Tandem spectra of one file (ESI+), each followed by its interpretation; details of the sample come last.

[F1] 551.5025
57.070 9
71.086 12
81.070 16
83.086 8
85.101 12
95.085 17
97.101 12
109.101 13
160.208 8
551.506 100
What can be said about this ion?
Ion formula probably C35H67O4+.
Annotated peaks: m/z 57.070 C4H9+ | m/z 71.086 C5H11+ | m/z 81.070 C6H9+ | m/z 83.086 C6H11+ | m/z 85.101 C6H13+ | m/z 95.085 C7H11+ | m/z 97.101 C7H13+ | m/z 109.101 C8H13+ | m/z 551.506 C35H67O4+ (precursor)

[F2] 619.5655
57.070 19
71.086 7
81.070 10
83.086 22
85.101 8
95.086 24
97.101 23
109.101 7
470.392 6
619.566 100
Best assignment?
Likely formula C40H76O5 ([M+H-H2O]+, ion C40H75O4+). Confidence 0.88.
Annotated peaks: m/z 57.070 C4H9+ | m/z 71.086 C5H11+ | m/z 81.070 C6H9+ | m/z 83.086 C6H11+ | m/z 85.101 C6H13+ | m/z 95.086 C7H11+ | m/z 97.101 C7H13+ | m/z 109.101 C8H13+ | m/z 619.566 C40H75O4+ (precursor)

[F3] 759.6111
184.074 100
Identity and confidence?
Ion formula probably C43H85NO7P+.

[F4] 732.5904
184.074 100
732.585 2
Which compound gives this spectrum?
Probably PC O-33:1, C41H82NO7P, as [M+H]+. Confidence 0.84.
Annotated peaks: m/z 184.074 C5H15NO4P+ | m/z 732.585 C41H83NO7P+ (precursor)

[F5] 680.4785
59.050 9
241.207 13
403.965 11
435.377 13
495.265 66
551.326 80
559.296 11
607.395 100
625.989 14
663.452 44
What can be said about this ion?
[M+NH4]+ of C42H63O4P; best candidate, uncertain: Tris(2,4-di-tert-butylphenyl)phosphate, CC(C)(C)c1ccc(OP(=O)(Oc2ccc(C(C)(C)C)cc2C(C)(C)C)Oc2ccc(C(C)(C)C)cc2C(C)(C)C)c(C(C)(C)C)c1. Confidence 0.69.
Annotated peaks: m/z 59.050 C3H7O+ | m/z 495.265 C30H40O4P+ | m/z 607.395 C38H56O4P+ | m/z 663.452 C42H64O4P+
Structure candidates for C42H63O4P [M+NH4]+, most likely first: 0.69 Tris(2,4-di-tert-butylphenyl)phosphate, CC(C)(C)c1ccc(OP(=O)(Oc2ccc(C(C)(C)C)cc2C(C)(C)C)Oc2ccc(C(C)(C)C)cc2C(C)(C)C)c(C(C)(C)C)c1 | 0.04 tris(3,5-ditert-butylphenyl) phosphate, CC(C)(C)c1cc(OP(=O)(Oc2cc(C(C)(C)C)cc(C(C)(C)C)c2)Oc2cc(C(C)(C)C)cc(C(C)(C)C)c2)cc(C(C)(C)C)c1 | 0.27 other

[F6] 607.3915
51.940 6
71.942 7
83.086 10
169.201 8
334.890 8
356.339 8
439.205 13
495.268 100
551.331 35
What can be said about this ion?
Likely formula C38H55O4P ([M+H]+, ion C38H56O4P+). Confidence 0.84.
Annotated peaks: m/z 83.086 C6H11+ | m/z 439.205 C26H32O4P+ | m/z 495.268 C30H40O4P+ | m/z 551.331 C34H48O4P+
Structure candidates for C38H55O4P [M+H]+, most likely first: 0.16 CC(C)(C)c1ccc(OP(=O)(Oc2ccc(C(C)(C)C)cc2C(C)(C)C)Oc2ccc(C(C)(C)C)cc2C(C)(C)C)cc1 (in silico) | 0.04 (2-tert-butylphenyl) bis(2,4-ditert-butylphenyl) phosphate, CC(C)(C)c1ccc(OP(=O)(Oc2ccccc2C(C)(C)C)Oc2ccc(C(C)(C)C)cc2C(C)(C)C)c(C(C)(C)C)c1 | 0.80 other

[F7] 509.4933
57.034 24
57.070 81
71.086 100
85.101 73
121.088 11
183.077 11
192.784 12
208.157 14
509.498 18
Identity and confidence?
Ion formula probably C33H65O3+. Confidence 0.80.
Annotated peaks: m/z 57.034 C3H5O+ | m/z 57.070 C4H9+ | m/z 71.086 C5H11+ | m/z 85.101 C6H13+ | m/z 509.498 C33H65O3+ (precursor)

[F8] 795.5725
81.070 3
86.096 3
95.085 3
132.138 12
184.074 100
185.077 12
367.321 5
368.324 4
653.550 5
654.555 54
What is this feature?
Ion formula probably C45H81NO8P+. The selected precursor is its M+1 isotope peak. Confidence 0.89.

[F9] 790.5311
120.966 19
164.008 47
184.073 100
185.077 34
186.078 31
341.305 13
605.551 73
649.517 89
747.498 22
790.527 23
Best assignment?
Ion formula probably C43H78NNaO8P+. Confidence 0.30.
Annotated peaks: m/z 164.008 C2H8NNaO4P+ | m/z 341.305 C21H41O3+ | m/z 649.517 C41H70NaO4+ | m/z 747.498 C41H73NaO8P+

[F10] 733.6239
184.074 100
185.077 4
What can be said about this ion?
Likely formula C41H85N2O6P ([M+H]+, ion C41H86N2O6P+). Confidence 1.00.
Annotated peaks: m/z 184.074 C5H15NO4P+

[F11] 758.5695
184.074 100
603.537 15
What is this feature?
[M+H]+ of C42H80NO8P; a weak lead is PE-NMe(18:1(11Z)/18:1(9Z)), CCCCCCC=CCCCCCCCCCC(=O)OCC(COP(=O)(O)OCCNC)OC(=O)CCCCCCCC=CCCCCCCCC or something close to it. Class: Glycerophospholipids. Confidence 0.52.
Annotated peaks: m/z 184.074 C5H15NO4P+ | m/z 603.537 C39H71O4+
Structure candidates for C42H80NO8P [M+H]+, most likely first: 0.19 PE-NMe(18:1(11Z)/18:1(9Z)), CCCCCCC=CCCCCCCCCCC(=O)OCC(COP(=O)(O)OCCNC)OC(=O)CCCCCCCC=CCCCCCCCC | 0.04 PE-NMe(16:1(9Z)/20:1(11Z)), CCCCCCC=CCCCCCCCC(=O)OCC(COP(=O)(O)OCCNC)OC(=O)CCCCCCCCCC=CCCCCCCCC | 0.03 PE-NMe(20:1(11Z)/16:1(9Z)), CCCCCCC=CCCCCCCCC(=O)OC(COC(=O)CCCCCCCCCC=CCCCCCCCC)COP(=O)(O)OCCNC | 0.74 other

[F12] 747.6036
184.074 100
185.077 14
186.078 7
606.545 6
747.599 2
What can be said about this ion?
Candidate ion formulas, none certain: C41H84N2O7P+ (100% of fragment height).

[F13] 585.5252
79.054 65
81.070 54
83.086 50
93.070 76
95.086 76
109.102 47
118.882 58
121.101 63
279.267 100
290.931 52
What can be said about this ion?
Ion formula probably C39H69O3+.
Annotated peaks: m/z 79.054 C6H7+ | m/z 81.070 C6H9+ | m/z 83.086 C6H11+ | m/z 93.070 C7H9+ | m/z 95.086 C7H11+ | m/z 109.102 C8H13+ | m/z 121.101 C9H13+ | m/z 279.267 C19H35O+

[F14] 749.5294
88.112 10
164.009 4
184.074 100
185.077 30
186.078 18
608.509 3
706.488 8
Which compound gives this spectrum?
Ion formula probably C43H75NO7P+.

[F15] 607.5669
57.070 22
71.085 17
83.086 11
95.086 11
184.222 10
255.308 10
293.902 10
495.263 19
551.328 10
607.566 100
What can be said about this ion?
Ion formula probably C39H75O4+.

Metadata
Organism: Homo sapiens
MS platform: Thermo Q Exactive Orbitrap
Preparation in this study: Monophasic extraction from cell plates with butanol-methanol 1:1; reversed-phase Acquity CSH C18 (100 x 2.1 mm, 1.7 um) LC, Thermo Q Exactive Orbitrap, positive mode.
Run details: extract: butanol-methanol 1:1; strain: 22Rv1; genotype: wild type control; material: prostate cancer cells; chromatography: Reversed phase; Acquity CSH C18 (100 x 2.1mm, 1.7um)
Study: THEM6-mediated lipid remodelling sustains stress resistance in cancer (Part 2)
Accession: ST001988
